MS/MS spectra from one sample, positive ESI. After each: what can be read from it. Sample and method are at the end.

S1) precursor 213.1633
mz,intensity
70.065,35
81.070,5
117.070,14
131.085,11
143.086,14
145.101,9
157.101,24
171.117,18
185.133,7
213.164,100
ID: Precursor loses C2H4 to 185.133, C3H6 to 171.117, C4H8 to 157.101, C5H8 to 145.101. Low-mass fragments fit 171.117 C13H15+, 157.101 C12H13+, 145.101 C11H13+, 143.086 C11H11+, 131.085 C10H11+, 117.070 C9H9+, 81.070 C6H9+. No formula scored well. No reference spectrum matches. It comes off at 4.6 min.

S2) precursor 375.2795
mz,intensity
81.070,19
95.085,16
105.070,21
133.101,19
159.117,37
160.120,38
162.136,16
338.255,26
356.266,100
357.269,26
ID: Low-mass fragments fit 159.117 C12H15+, 133.101 C10H13+, 105.070 C8H9+, 95.085 C7H11+, 81.070 C6H9+. No formula scored well. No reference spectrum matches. It comes off at 4.7 min.

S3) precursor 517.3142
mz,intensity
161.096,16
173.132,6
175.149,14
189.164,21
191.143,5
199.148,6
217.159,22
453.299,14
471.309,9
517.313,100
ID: Precursor loses CH2O2 to 471.309, CH2O2 + H2O to 453.299. Candidate ion formulas, none certain: C30H45O7+, score 0.67. If right, neutral C30H44O7, [M+H]+. Assuming C30H45O7+: fragments: 471.309 C29H43O5+, 453.299 C29H41O4+, 217.159 C15H21O+, 199.148 C15H19+, 191.143 C13H19O+, 189.164 C14H21+, 175.149 C13H19+, 173.132 C13H17+, 161.096 C11H13O+. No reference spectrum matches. It comes off at 4.9 min.

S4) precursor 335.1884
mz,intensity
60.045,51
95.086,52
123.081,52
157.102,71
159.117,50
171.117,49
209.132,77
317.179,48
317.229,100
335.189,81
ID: Best ion formula, uncertain: C19H28ClN2O+. A better scan would help confirm this. (p = 0.81). It comes off at 4.8 min.
Peak assignments: 60.045 = C2H6NO+; 95.086 = C7H11+; 123.081 = C8H11O+; 157.102 = C12H13+; 159.117 = C12H15+; 171.117 = C13H15+; 209.132 = C16H17+; 317.179 = C19H26ClN2+; 335.189 = C19H28ClN2O+ precursor

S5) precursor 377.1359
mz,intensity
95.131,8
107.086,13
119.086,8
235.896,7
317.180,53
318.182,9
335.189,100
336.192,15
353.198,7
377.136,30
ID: Composition C21H22NaO5+; not identified further. A better scan would help confirm this. Much of the strong signal is not assigned to this ion. It comes off at 4.8 min.

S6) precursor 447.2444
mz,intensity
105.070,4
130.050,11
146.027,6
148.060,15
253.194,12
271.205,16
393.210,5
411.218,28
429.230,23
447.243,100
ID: Low-mass fragments fit 130.050 C5H8NO3+, 105.070 C8H9+. No formula scored well. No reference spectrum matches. It comes off at 5.0 min.

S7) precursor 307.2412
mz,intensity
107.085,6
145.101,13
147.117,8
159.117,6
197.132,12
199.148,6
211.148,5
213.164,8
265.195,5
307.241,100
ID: Best ion formula, uncertain: C23H31+. Another ion of the same compound would help confirm this. (p = 0.72). It comes off at 4.6 min.
Peak assignments: 107.085 = C8H11+; 145.101 = C11H13+; 147.117 = C11H15+; 159.117 = C12H15+; 197.132 = C15H17+; 199.148 = C15H19+; 211.148 = C16H19+; 213.164 = C16H21+; 265.195 = C20H25+; 307.241 = C23H31+ precursor

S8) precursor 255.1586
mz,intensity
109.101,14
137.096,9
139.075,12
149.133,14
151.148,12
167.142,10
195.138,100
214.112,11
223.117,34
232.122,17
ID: Likely formula C14H22O4 ([M+H]+, ion C14H23O4+). (p = 0.87). It comes off at 4.8 min.
Peak assignments: 109.101 = C8H13+; 137.096 = C9H13O+; 139.075 = C8H11O2+; 149.133 = C11H17+; 151.148 = C11H19+; 167.142 = C11H19O+; 195.138 = C12H19O2+

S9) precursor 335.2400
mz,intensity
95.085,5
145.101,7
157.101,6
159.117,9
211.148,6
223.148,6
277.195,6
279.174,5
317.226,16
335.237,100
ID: Low-mass fragments fit 159.117 C12H15+, 145.101 C11H13+, 95.085 C7H11+. No formula scored well. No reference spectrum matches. It comes off at 4.9 min.

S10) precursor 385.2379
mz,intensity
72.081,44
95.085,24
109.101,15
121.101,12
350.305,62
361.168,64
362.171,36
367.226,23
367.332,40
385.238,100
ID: Composition C24H33O4+; not identified further. A better scan would help confirm this. Much of the strong signal is not assigned to this ion. It comes off at 4.9 min.

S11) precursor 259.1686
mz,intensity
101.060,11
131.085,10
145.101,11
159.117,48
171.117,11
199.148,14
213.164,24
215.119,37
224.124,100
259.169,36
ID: Composition C17H23O2+; not identified further. It comes off at 5.0 min.

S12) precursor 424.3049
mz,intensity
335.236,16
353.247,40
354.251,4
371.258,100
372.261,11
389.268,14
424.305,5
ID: Likely 3-alpha-7-beta-12-keto, CC(CCC(=O)O)C1CCC2C3C(O)CC4CC(O)CCC4(C)C3CC(=O)C12C or a close isomer (C24H38O5, [M+NH4]+). Class: Steroids and steroid derivatives. (p = 0.82). It comes off at 4.9 min.
Peak assignments: 335.236 = C24H31O+; 353.247 = C24H33O2+; 371.258 = C24H35O3+; 389.268 = C24H37O4+; 424.305 = C24H42NO5+ precursor
Ranked candidates for C24H38O5 [M+NH4]+: 3-alpha-7-beta-12-keto, CC(CCC(=O)O)C1CCC2C3C(O)CC4CC(O)CCC4(C)C3CC(=O)C12C 45%; CC(CCC(=O)O)C1CCC2C3C(=O)C(O)C4CC(O)CCC4(C)C3CCC12C 5%; 3alpha,12beta-Dihydroxy-11-oxo-5beta-cholan-24-oic Acid, CC(CCC(=O)O)C1CCC2C3CCC4CC(O)CCC4(C)C3C(=O)C(O)C12C 4%; CC(CCC(=O)O)C1CCC2C3OC(=O)CC4CC(O)CCC4(C)C3CCC12C 3%; CC(CCC(=O)O)C1CC(=O)C2C3CCC4CC(O)CCC4(C)C3CC(O)C12C 3%; not listed 40%

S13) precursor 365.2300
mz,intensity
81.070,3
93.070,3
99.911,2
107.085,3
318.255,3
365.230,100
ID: Best ion formula, uncertain: C21H33O5+. A better scan would help confirm this. (p = 0.59). It comes off at 5.0 min.
Peak assignments: 81.070 = C6H9+; 93.070 = C7H9+; 107.085 = C8H11+; 365.230 = C21H33O5+ precursor

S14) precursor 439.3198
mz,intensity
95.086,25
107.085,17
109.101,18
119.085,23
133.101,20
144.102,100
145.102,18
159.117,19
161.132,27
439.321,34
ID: Composition C29H43O3+; not identified further. (p = 1.00). It comes off at 4.7 min.
Peak assignments: 95.086 = C7H11+; 107.085 = C8H11+; 109.101 = C8H13+; 119.085 = C9H11+; 133.101 = C10H13+; 159.117 = C12H15+; 161.132 = C12H17+; 439.321 = C29H43O3+ precursor

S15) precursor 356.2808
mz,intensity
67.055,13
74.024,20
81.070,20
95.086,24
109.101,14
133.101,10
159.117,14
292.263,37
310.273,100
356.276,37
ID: Likely formula C20H37NO4 ([M+H]+, ion C20H38NO4+). A better scan would help confirm this. (p = 0.79). It comes off at 4.8 min.
Peak assignments: 67.055 = C5H7+; 74.024 = C2H4NO2+; 81.070 = C6H9+; 95.086 = C7H11+; 109.101 = C8H13+; 133.101 = C10H13+; 159.117 = C12H15+; 292.263 = C19H34NO+; 310.273 = C19H36NO2+; 356.276 = C20H38NO4+ precursor
Ranked candidates for C20H37NO4 [M+H]+: 18-(carboxymethylamino)octadec-9-enoic acid, O=C(O)CCCCCCCC=CCCCCCCCCNCC(=O)O 6%; NC(CCCCCCCCC=CCCCCCCCC(=O)O)C(=O)O (in silico) 5%; not listed 89%

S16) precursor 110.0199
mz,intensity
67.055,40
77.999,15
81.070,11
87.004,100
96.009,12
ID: No formula scored well. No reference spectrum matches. It comes off at 4.7 min.

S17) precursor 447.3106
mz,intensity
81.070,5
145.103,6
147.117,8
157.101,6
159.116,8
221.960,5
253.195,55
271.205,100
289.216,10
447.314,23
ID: Likely formula C27H42O5 ([M+H]+, ion C27H43O5+). Class: Steroids and steroid derivatives. (p = 0.85). It comes off at 4.8 min.
Peak assignments: 81.070 = C6H9+; 147.117 = C11H15+; 157.101 = C12H13+; 159.116 = C12H15+; 253.195 = C19H25+; 271.205 = C19H27O+; 289.216 = C19H29O2+; 447.314 = C27H43O5+ precursor

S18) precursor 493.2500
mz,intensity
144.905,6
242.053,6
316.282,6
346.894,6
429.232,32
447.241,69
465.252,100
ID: Candidate ion formulas, none certain: C32H33N2O3+, score 0.27. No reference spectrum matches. It comes off at 4.6 min.

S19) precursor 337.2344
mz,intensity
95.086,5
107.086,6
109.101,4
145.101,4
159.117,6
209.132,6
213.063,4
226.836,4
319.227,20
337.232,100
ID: Low-mass fragments fit 109.101 C8H13+, 107.086 C8H11+, 95.086 C7H11+. No formula scored well. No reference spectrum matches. It comes off at 4.9 min.

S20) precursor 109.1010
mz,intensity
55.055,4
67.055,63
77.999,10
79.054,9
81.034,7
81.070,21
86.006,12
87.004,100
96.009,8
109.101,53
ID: Composition C8H13+; not identified further. It comes off at 4.8 min.

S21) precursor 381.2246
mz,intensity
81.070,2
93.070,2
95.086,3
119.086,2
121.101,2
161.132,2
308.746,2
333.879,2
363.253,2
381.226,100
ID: Best ion formula, uncertain: C19H34NaO6+. Another ion of the same compound would help confirm this. (p = 0.75). It comes off at 4.8 min.
Peak assignments: 81.070 = C6H9+; 93.070 = C7H9+; 95.086 = C7H11+; 119.086 = C9H11+; 121.101 = C9H13+; 161.132 = C12H17+; 381.226 = C19H34NaO6+ precursor

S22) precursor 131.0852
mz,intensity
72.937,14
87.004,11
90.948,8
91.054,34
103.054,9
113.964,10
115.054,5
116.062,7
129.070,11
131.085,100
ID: Precursor loses C2H4 to 103.054. Low-mass fragments fit 129.070 C10H9+, 115.054 C9H7+, 103.054 C8H7+, 91.054 C7H7+. Possible markers: 91.054 (benzyl or tropylium). No formula scored well. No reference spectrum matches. It comes off at 4.6 min.

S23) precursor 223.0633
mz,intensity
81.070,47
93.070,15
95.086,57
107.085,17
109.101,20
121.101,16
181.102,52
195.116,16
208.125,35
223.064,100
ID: Reads as inorganic or metal-containing ion. A better scan would help confirm this. (p = 0.78). It comes off at 4.7 min.

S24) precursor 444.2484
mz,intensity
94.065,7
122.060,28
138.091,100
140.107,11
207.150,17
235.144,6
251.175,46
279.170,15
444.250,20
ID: Candidate ion formulas, none certain: C24H34N3O5+, score 0.69. If right, neutral C24H33N3O5, [M+H]+. Assuming C24H34N3O5+: peaks explained: 279.170 C15H23N2O3+, 251.175 C14H23N2O2+, 235.144 C13H19N2O2+, 207.150 C12H19N2O+, 140.107 C8H14NO+, 138.091 C8H12NO+, 122.060 C7H8NO+, 94.065 C6H8N+. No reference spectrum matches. It comes off at 4.7 min.

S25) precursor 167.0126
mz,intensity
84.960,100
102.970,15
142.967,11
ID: Reads as inorganic or metal-containing ion. (p = 0.80). It comes off at 4.9 min.

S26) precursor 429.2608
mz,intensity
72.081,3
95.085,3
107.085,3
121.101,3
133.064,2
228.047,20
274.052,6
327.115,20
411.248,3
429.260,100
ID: Best ion formula, uncertain: C24H38NaO5+. A better scan would help confirm this. It comes off at 4.8 min.

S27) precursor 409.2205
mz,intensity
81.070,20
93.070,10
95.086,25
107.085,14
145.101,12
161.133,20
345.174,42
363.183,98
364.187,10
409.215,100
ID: Low-mass fragments fit 145.101 C11H13+, 107.085 C8H11+, 95.086 C7H11+, 93.070 C7H9+, 81.070 C6H9+. No formula scored well. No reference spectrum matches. It comes off at 4.7 min.

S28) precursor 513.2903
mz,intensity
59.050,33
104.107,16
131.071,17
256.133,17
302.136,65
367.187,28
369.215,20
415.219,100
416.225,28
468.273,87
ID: Low-mass fragments fit 131.071 C6H11O3+, 104.107 C5H14NO+, 59.050 C3H7O+. Possible markers: 104.107 (choline). No formula scored well. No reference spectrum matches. It comes off at 4.7 min.

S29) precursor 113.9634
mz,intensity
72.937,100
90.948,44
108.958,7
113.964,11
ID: Likely iron adduct ion: FeC2H4NO+. (p = 0.97). It comes off at 4.9 min.

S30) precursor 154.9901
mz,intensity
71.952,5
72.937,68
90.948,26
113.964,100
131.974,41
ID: Reads as inorganic or metal-containing ion. (p = 0.80). It comes off at 4.7 min.

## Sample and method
Organism: Mus musculus
Instrument: Q Exactive
Strain: C57BL/6N
Material: stool
Method: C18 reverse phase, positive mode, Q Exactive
Treatment: BBS (control)
Extract: methanol-water (1:1)
Sleep: sleep deprivation
Latitude and longitude as deposited: 42.06 N, 87.67 W
Time: pre sleep deprivation
Title: ONR Primary - Stool
Accession: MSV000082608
